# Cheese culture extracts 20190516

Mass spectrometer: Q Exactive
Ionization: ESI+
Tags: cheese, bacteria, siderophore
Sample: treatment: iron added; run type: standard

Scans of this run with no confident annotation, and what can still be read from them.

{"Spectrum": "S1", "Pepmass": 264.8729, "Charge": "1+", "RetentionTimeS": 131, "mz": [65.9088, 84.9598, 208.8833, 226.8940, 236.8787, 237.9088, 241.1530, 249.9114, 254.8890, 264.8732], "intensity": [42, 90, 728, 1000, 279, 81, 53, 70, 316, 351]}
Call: Likely inorganic or metal-containing ion.

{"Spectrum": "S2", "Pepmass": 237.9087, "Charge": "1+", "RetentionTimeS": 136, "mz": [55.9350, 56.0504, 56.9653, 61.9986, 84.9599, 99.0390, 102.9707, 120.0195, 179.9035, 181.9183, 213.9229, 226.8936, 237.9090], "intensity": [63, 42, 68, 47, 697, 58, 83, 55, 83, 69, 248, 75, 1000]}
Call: Likely inorganic or metal-containing ion.

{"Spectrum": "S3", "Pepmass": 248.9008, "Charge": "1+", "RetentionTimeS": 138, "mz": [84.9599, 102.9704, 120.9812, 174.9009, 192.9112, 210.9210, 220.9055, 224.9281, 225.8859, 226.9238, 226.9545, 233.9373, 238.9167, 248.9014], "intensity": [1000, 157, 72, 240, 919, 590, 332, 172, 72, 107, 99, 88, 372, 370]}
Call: Likely inorganic or metal-containing ion.

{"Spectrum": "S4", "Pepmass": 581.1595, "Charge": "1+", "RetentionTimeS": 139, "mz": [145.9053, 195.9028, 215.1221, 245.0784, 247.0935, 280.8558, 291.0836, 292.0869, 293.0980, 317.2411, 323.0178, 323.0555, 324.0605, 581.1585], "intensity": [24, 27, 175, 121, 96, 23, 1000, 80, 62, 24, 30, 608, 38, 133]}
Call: Possibly a dimer of the ion at 291.0836.

{"Spectrum": "S5", "Pepmass": 242.2480, "Charge": "1+", "RetentionTimeS": 147, "mz": [71.0859, 72.0246, 82.0286, 84.9600, 88.0758, 102.0918, 121.9666, 242.2483], "intensity": [41, 30, 35, 39, 133, 70, 132, 1000], "label": ["C5H11+", "", "", "", "C4H10NO+", "C5H12NO+", "", "precursor"]}
Call: C15H32NO+; most likely C15H31NO as [M+H]+. No structure assigned.
Chance of each structure for C15H31NO [M+H]+: 4-undecylmorpholine, CCCCCCCCCCCN1CCOCC1 0.27 | octapinol, CCCC(CCC)CC1CCN(CCO)CC1 0.16 | N-tridecylacetamide, CCCCCCCCCCCCCNC(C)=O 0.12 | Pentadecanamide, CCCCCCCCCCCCCCC(N)=O 0.07 | something else 0.38

{"Spectrum": "S6", "Pepmass": 342.2126, "Charge": "1+", "RetentionTimeS": 147, "mz": [87.0443, 89.0598, 133.0862, 145.1737, 195.1236, 239.1493, 275.2142], "intensity": [172, 634, 473, 57, 57, 1000, 52], "label": ["C4H7O2+", "C4H9O2+", "C6H13O3+", "", "C8H19O5+", "C10H23O6+", ""]}
Call: C14H32NO8+; most likely C14H28O8 as [M+NH4]+. No structure assigned.
Chance of each structure for C14H28O8 [M+NH4]+: COC(=O)CCOCCOCCOCCOCCOCCO 0.05 | CC(C)(OCCOCCOCCOCCOCCO)C(=O)O (in silico) 0.04 | formylmethyl hexaethylene glycol, O=CCOCCOCCOCCOCCOCCOCCO 0.03 | something else 0.88

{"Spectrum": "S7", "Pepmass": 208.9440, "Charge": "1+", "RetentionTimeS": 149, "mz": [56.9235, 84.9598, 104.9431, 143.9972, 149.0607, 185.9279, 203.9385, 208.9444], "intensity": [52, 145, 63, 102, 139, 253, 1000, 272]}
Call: Likely inorganic or metal-containing ion.

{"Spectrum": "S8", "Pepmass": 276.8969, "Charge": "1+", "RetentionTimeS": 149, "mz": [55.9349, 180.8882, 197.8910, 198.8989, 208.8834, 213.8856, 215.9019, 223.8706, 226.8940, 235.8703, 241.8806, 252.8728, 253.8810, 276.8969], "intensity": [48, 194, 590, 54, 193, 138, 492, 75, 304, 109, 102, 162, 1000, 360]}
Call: Likely inorganic or metal-containing ion.

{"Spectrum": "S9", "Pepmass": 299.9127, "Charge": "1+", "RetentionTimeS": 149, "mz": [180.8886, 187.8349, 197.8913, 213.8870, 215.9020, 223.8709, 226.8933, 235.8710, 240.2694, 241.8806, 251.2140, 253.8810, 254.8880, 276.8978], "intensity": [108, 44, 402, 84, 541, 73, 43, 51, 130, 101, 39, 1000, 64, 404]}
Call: Likely inorganic or metal-containing ion.

{"Spectrum": "S10", "Pepmass": 190.0863, "Charge": "1+", "RetentionTimeS": 156, "mz": [105.9631, 107.9061, 113.9637, 118.0655, 130.0652, 143.9269, 144.0809, 149.0236, 149.9408, 166.9435, 166.9869, 167.9769, 172.0758, 190.0864], "intensity": [272, 186, 135, 528, 1000, 117, 818, 284, 162, 720, 259, 107, 437, 216], "label": ["", "", "", "C8H8N+", "C9H8N+", "", "C10H10N+", "", "", "", "", "", "C11H10NO+", "precursor"]}
Call: Ion formula probably C11H12NO2+. Another ion of the same compound would help confirm this.

{"Spectrum": "S11", "Pepmass": 432.2809, "Charge": "1+", "RetentionTimeS": 157, "mz": [73.0653, 87.0442, 89.0598, 90.0633, 107.0710, 131.0706, 133.0861, 175.0974, 177.1122, 221.1398, 283.1790, 371.2313, 415.2547, 416.2587], "intensity": [21, 53, 1000, 21, 30, 25, 696, 17, 178, 21, 14, 15, 129, 14], "label": ["", "C4H7O2+", "C4H9O2+ (piece *CCOCCO)", "", "", "", "C6H13O3+ (piece *CCOCCOCCO)", "", "C8H17O4+ (piece *CCOCCOCCOCCO)", "", "", "", "C18H39O10+", ""]}
Call: [M+NH4]+ of C18H38O10, probably Nonaethylene glycol, OCCOCCOCCOCCOCCOCCOCCOCCOCCO. Class: Organooxygen compounds.
Chance of each structure for C18H38O10 [M+NH4]+: Nonaethylene glycol, OCCOCCOCCOCCOCCOCCOCCOCCOCCO 0.88 | something else 0.12

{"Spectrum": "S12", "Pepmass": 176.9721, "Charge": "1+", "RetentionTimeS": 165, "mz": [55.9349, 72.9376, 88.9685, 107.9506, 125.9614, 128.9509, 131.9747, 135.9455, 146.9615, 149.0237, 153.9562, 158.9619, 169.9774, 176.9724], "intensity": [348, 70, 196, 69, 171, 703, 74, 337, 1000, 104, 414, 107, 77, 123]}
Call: Likely inorganic or metal-containing ion.

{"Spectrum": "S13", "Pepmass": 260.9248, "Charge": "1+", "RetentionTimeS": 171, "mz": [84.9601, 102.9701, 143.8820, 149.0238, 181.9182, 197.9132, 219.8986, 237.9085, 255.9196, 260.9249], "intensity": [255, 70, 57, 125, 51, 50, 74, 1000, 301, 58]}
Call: Likely inorganic or metal-containing ion.

{"Spectrum": "S14", "Pepmass": 465.1143, "Charge": "1+", "RetentionTimeS": 175, "mz": [60.0450, 88.0727, 137.0235, 178.0506, 196.0608, 224.0558, 233.8345, 343.0352], "intensity": [98, 50, 259, 149, 136, 1000, 51, 52], "label": ["C2H6NO+", "", "C7H5O3+", "C9H8NO3+", "C9H10NO4+", "C10H10NO5+", "", ""]}
Call: [M+H]+ of C20H20N2O11; a weak lead is 2,3-dihydroxy-N-benzoylserine dimer, O=C(NC(COC(=O)C(CO)NC(=O)c1cccc(O)c1O)C(=O)O)c1cccc(O)c1O or something close to it.
Chance of each structure for C20H20N2O11 [M+H]+: 2,3-dihydroxy-N-benzoylserine dimer, O=C(NC(COC(=O)C(CO)NC(=O)c1cccc(O)c1O)C(=O)O)c1cccc(O)c1O 0.43 | something else 0.57

{"Spectrum": "S15", "Pepmass": 251.1858, "Charge": "1+", "RetentionTimeS": 176, "mz": [53.9874, 57.0341, 59.0496, 60.9103, 63.0105, 84.9599, 117.0913, 134.9068, 222.9504, 232.9295], "intensity": [52, 167, 1000, 60, 59, 114, 157, 73, 74, 133], "label": ["", "C3H5O+", "C3H7O+", "", "", "", "C6H13O2+", "", "", ""]}
Call: [M+H]+ of C12H26O5; best candidate, uncertain: Tetrapropylene glycol, CC(O)COC(C)COC(C)COC(C)CO. Class: Organooxygen compounds.
Chance of each structure for C12H26O5 [M+H]+: Tetrapropylene glycol, CC(O)COC(C)COC(C)COC(C)CO 0.62 | CC(O)COC(C)COCC(C)OCC(C)O 0.05 | something else 0.33

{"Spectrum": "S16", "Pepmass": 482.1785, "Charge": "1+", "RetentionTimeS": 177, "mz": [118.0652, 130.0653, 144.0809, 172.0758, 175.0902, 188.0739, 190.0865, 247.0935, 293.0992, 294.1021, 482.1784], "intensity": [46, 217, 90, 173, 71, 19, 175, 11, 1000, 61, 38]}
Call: Formula candidates: C22H32N3O5S2+ (score 0.18, explains 100%).

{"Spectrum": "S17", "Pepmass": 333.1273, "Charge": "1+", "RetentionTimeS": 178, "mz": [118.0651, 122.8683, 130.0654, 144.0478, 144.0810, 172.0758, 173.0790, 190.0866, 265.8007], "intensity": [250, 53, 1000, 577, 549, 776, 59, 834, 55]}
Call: Formula candidates: C17H21N2O3S+ (score 0.83, explains 87%). If right, neutral C17H20N2O3S, [M+H]+. If C17H21N2O3S+: fragments: 190.0866 C11H12NO2+, 172.0758 C11H10NO+, 144.0810 C10H10N+, 144.0478 C6H10NOS+, 130.0654 C9H8N+, 118.0651 C8H8N+.

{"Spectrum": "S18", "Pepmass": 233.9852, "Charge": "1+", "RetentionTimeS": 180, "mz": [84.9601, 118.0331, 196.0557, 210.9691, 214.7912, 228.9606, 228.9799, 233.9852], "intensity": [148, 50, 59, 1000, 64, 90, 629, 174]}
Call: Likely inorganic or metal-containing ion.

{"Spectrum": "S19", "Pepmass": 190.0865, "Charge": "1+", "RetentionTimeS": 188, "mz": [73.0289, 105.9634, 107.9063, 117.0697, 118.0656, 130.0653, 131.0693, 143.9271, 144.0809, 148.9780, 149.0237, 166.9430, 172.0758, 190.0872], "intensity": [51, 116, 90, 59, 224, 1000, 73, 66, 863, 67, 418, 290, 348, 161], "label": ["C3H5O2+", "", "", "C9H9+", "C8H8N+", "C9H8N+", "", "", "C10H10N+", "", "", "", "C11H10NO+", "precursor"]}
Call: C11H12NO2+; most likely C11H11NO2 as [M+H]+. No structure assigned. Class: Indoles and derivatives.
Chance of each structure for C11H11NO2 [M+H]+: 2-hydroxy-3-(1H-indol-3-yl)propanal, O=CC(O)Cc1c[nH]c2ccccc12 0.14 | 2-hydroxy-3-(1H-indol-2-yl)propanal, O=CC(O)Cc1cc2ccccc2[nH]1 0.05 | something else 0.81

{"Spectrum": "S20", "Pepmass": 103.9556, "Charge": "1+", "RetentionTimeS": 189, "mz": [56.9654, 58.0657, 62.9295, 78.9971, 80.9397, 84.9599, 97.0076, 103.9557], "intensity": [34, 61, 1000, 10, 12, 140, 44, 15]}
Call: Likely inorganic or metal-containing ion.

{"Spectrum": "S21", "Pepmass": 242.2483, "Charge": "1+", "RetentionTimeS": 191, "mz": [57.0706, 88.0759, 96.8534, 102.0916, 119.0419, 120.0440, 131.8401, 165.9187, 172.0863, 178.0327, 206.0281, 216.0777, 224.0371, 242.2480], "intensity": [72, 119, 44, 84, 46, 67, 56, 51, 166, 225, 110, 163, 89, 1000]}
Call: No annotation.

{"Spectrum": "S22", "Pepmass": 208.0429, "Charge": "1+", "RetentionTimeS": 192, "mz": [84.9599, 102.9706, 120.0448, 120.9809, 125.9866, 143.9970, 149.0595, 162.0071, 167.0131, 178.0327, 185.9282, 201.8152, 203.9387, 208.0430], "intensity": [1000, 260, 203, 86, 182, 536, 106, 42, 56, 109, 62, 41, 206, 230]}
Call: Reads as calcium adduct ion (CaC4H14N3O2S+).

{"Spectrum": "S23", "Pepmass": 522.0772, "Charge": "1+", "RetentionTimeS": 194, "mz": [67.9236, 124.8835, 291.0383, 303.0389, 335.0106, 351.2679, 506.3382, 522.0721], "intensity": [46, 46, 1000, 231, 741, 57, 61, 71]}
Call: Formula candidates: C15H24NO17S+ (score 0.82, explains 72%). If C15H24NO17S+: main product ions: 335.0106 C7H11O15+, 303.0389 C8H15O10S+, 291.0383 C7H15O10S+.

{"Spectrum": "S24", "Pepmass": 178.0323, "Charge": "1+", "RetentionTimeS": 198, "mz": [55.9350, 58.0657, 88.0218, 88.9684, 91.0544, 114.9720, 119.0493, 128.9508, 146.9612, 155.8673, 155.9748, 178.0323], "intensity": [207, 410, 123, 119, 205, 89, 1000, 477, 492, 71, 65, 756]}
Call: Ion formula probably C9H8NOS+. Another ion of the same compound would help confirm this.

{"Spectrum": "S25", "Pepmass": 238.0713, "Charge": "1+", "RetentionTimeS": 207, "mz": [58.9956, 61.0289, 74.0605, 84.9599, 86.9902, 119.0164, 120.0445, 123.0444, 137.0231, 150.0554, 178.0328, 178.0507, 206.0272, 238.0722], "intensity": [77, 41, 57, 125, 115, 130, 171, 58, 158, 188, 333, 320, 171, 1000], "label": ["", "C2H5O2+", "C3H8NO+", "", "", "", "C7H6NO+", "C7H7O2+", "C7H5O3+", "C8H8NO2+", "", "C9H8NO3+", "", "precursor"]}
Call: C11H12NO5+; most likely C11H11NO5 as [M+H]+. No structure assigned.
Chance of each structure for C11H11NO5 [M+H]+: COC(=O)C1COC(c2cccc(O)c2O)=N1 (in silico) 0.11 | something else 0.89

{"Spectrum": "S26", "Pepmass": 210.0586, "Charge": "1+", "RetentionTimeS": 209, "mz": [57.0340, 73.0110, 80.9481, 84.9599, 91.0213, 120.0446, 121.0483, 151.0396, 210.0586], "intensity": [128, 201, 7, 6, 195, 168, 7, 9, 1000], "label": ["C3H5O+", "C3H5S+", "", "", "C3H7OS+", "C7H6NO+", "", "", "precursor"]}
Call: [M+H]+ of C10H11NO2S; a weak lead is Aerugine, OCC1CSC(c2ccccc2O)=N1 or something close to it.
Chance of each structure for C10H11NO2S [M+H]+: Aerugine, OCC1CSC(c2ccccc2O)=N1 0.28 | something else 0.72

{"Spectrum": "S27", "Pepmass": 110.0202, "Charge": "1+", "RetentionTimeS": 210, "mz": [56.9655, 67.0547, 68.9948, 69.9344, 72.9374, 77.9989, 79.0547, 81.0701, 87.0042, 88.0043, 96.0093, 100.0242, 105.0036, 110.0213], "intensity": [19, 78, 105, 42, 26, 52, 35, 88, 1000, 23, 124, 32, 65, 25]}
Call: Unknown.

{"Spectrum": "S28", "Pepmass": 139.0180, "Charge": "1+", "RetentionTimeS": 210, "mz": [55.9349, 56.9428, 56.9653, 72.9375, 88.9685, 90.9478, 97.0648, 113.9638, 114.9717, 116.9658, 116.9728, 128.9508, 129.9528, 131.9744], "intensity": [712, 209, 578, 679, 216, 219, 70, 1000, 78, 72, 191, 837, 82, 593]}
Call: Likely inorganic or metal-containing ion.

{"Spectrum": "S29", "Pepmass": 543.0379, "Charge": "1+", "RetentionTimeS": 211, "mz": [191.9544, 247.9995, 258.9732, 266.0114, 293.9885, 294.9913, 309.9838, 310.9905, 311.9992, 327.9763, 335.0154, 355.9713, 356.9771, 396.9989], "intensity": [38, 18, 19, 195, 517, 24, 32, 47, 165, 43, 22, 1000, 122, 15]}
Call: Likely inorganic or metal-containing ion.
